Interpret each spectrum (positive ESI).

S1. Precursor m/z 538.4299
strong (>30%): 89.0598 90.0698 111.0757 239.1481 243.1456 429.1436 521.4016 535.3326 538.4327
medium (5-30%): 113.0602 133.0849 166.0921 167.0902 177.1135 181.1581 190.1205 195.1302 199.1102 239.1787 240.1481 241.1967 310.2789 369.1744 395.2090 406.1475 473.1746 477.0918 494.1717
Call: Neutral losses: NH3 to 521.4016. Fragments with one fitting formula: 89.0598 C4H9O2+. RT 402 s.

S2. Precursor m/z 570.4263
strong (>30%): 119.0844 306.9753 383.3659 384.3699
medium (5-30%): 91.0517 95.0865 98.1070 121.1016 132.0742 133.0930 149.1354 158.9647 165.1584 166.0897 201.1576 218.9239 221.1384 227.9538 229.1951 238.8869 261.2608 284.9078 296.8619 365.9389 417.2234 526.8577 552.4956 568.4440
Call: Fragments with one fitting formula: 121.1016 C9H13+, 95.0865 C7H11+. RT 592 s.

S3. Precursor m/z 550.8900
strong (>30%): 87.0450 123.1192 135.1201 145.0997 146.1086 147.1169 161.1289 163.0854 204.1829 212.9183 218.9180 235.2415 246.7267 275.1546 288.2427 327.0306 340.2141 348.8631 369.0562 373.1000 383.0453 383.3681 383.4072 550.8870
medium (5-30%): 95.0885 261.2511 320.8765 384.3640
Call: Fragments with one fitting formula: 147.1169 C11H15+, 87.0450 C4H7O2+. RT 591 s.

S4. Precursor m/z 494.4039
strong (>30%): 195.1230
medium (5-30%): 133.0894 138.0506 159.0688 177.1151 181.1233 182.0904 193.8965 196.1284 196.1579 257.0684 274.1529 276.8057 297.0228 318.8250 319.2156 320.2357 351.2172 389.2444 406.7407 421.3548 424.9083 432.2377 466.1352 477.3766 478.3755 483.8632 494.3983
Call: Formula candidates: C26H56NO7+ (38% of fragment height). Neutral losses: NH3 to 477.3766. RT 402 s.

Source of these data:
Organism: Homo sapiens
MS platform: maXis
Time: week 9
Method: C18 positive ESI, maXis Q-TOF
Clinical group: healthy
Material: skin swab, Face
Treatment: personal products resumed
Project: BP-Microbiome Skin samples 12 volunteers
